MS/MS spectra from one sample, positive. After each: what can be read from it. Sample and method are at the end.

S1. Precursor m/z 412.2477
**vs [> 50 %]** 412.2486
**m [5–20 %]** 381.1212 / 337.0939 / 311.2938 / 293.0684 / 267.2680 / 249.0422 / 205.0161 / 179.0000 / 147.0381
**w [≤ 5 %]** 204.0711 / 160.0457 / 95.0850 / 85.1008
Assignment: Unknown. Retention time: 8.0 min.

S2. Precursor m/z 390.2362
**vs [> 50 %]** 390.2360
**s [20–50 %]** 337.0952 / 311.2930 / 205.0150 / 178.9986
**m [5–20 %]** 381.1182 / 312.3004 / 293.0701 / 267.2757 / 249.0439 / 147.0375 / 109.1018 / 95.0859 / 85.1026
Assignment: No annotation. Retention time: 8.0 min.

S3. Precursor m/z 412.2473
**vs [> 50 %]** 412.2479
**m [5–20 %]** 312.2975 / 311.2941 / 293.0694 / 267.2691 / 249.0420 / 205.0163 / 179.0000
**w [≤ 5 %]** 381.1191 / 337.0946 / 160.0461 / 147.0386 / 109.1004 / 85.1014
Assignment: Unknown. Retention time: 8.0 min.

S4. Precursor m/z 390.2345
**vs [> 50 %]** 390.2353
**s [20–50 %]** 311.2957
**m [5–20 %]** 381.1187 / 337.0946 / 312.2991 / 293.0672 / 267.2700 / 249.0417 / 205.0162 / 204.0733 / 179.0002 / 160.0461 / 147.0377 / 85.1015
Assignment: Unassigned. Retention time: 8.0 min.

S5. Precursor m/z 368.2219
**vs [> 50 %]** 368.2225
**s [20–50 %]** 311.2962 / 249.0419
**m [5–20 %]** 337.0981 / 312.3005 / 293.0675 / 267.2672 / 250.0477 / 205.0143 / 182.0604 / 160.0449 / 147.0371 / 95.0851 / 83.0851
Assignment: No confident match or formula. Retention time: 8.0 min.

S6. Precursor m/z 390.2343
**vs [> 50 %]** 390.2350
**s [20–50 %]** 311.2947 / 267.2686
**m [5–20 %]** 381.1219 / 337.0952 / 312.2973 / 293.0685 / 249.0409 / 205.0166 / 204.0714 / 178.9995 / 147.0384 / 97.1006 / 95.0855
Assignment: Unknown. Retention time: 8.0 min.

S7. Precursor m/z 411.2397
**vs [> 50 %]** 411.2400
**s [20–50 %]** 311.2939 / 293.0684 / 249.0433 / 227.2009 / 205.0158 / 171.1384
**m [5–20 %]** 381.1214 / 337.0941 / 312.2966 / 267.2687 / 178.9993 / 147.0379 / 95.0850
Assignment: Unassigned. Retention time: 8.0 min.

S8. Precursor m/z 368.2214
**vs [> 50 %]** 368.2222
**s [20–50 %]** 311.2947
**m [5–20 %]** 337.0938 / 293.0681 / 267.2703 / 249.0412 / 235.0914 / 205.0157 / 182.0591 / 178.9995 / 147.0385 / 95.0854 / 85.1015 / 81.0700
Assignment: Unassigned. Retention time: 8.1 min.

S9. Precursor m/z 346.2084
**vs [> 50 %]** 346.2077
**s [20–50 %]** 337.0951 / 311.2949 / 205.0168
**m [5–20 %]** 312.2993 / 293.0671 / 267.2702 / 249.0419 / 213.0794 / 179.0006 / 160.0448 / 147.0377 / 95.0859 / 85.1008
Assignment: Not annotated. Retention time: 8.1 min.

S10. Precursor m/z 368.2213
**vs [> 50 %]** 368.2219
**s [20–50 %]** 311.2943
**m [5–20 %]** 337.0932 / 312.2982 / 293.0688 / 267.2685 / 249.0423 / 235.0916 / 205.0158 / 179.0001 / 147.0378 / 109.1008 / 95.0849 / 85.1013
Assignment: No annotation. Retention time: 8.1 min.

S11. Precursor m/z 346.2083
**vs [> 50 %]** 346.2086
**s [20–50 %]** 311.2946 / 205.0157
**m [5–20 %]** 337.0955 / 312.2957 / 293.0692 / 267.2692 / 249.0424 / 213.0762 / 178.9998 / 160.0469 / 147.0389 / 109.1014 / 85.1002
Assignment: Unassigned. Retention time: 8.1 min.

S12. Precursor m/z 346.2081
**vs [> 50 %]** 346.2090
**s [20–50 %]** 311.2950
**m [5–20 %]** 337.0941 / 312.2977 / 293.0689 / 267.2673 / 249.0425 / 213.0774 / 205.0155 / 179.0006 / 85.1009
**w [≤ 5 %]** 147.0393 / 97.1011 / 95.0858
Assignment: Unknown. Retention time: 8.1 min.

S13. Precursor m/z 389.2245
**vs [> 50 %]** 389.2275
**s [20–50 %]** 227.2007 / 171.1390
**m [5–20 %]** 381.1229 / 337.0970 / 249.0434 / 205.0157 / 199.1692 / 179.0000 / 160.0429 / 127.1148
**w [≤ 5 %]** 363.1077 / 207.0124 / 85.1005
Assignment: No annotation. Retention time: 8.1 min.

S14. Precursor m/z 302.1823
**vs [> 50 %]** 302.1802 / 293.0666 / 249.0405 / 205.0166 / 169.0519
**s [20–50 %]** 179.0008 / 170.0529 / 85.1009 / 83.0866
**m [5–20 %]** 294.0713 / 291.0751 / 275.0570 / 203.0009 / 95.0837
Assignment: Unknown. Retention time: 8.1 min.

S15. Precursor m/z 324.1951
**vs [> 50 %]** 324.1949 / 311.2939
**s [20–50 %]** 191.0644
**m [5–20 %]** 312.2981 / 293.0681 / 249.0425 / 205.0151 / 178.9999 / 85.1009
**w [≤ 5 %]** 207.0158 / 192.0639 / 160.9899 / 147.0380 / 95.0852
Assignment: Unassigned. Retention time: 8.1 min.

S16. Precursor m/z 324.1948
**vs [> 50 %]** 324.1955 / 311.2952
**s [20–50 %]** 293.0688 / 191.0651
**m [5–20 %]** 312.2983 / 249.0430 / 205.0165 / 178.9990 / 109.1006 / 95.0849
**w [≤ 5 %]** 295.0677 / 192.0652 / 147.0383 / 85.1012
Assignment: Not annotated. Retention time: 8.1 min.

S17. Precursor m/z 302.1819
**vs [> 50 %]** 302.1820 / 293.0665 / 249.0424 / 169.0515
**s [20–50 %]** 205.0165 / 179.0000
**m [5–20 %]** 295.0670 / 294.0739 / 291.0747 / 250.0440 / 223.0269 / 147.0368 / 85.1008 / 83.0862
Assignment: Not annotated. Retention time: 8.1 min.

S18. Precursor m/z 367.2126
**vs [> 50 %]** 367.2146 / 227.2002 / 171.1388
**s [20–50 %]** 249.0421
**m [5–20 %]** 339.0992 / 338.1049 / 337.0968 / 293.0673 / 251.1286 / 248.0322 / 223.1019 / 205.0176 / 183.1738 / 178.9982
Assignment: No confident match or formula. Retention time: 8.1 min.

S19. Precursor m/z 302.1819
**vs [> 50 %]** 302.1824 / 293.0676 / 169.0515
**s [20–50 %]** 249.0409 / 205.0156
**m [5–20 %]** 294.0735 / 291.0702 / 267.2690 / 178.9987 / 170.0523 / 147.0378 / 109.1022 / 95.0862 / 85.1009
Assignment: No confident match or formula. Retention time: 8.1 min.

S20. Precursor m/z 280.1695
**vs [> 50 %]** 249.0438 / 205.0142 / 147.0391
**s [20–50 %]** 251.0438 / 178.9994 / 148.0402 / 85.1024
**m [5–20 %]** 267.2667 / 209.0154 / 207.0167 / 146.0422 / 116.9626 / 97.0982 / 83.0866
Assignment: Unassigned. Retention time: 8.2 min.

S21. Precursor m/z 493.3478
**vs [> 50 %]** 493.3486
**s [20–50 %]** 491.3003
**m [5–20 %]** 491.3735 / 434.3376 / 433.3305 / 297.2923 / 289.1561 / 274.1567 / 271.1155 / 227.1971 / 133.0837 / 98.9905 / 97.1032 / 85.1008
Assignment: Ion formula probably C27H50NaO6+. This scan alone may not settle the call. Retention time: 8.3 min.

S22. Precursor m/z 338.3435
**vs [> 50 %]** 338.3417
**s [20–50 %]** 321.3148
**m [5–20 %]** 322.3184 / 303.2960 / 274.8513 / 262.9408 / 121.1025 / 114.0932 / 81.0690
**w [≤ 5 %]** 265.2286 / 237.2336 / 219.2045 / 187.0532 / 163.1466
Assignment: Ion formula C22H44NO+; adduct and structure open. This scan alone may not settle the call. Retention time: 8.3 min.

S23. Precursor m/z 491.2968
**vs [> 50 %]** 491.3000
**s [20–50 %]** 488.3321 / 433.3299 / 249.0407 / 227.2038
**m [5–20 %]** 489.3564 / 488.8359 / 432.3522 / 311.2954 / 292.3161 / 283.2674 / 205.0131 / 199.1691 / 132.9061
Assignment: Unassigned. Retention time: 8.3 min.

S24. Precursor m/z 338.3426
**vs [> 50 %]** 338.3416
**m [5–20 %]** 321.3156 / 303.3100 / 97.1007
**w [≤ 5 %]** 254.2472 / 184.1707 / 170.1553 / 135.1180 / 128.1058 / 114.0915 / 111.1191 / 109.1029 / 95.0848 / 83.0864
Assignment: Tentatively the lipid FA 22:1 amide (C22H43NO, [M+H]+). Retention time: 8.3 min.

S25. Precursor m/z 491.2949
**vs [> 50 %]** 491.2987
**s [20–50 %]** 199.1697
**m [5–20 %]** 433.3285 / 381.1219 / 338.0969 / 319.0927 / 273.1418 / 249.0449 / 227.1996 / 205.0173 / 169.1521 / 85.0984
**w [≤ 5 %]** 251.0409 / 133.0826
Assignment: Unassigned. Retention time: 8.3 min.

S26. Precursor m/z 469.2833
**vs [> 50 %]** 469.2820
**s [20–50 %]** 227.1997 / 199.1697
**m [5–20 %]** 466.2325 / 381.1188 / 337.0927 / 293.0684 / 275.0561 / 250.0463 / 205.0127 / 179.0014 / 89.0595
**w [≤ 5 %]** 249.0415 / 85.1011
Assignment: No annotation. Retention time: 8.4 min.

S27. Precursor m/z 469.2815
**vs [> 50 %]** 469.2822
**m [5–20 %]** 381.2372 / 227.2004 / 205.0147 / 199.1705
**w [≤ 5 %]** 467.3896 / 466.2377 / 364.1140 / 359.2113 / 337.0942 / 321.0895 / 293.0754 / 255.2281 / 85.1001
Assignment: No confident match or formula. Retention time: 8.4 min.

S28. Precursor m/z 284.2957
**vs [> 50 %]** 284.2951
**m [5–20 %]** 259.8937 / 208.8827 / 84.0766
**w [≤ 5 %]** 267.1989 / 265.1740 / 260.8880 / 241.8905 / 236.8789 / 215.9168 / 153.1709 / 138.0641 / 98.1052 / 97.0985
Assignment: Ion formula probably C18H38NO+. Retention time: 8.4 min.

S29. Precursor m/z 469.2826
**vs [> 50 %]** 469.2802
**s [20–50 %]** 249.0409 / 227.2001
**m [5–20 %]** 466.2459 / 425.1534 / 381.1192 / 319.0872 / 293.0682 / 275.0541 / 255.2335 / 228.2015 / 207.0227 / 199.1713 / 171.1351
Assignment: No confident match or formula. Retention time: 8.4 min.

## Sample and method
Sample origin: Homo sapiens
MS platform: maXis
Study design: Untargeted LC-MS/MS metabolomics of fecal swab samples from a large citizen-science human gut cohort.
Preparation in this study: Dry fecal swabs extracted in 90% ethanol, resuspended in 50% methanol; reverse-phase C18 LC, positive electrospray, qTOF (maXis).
Material: feces
Extract: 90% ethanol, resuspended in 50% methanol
Title: AmericanGut3K dataset
Accession: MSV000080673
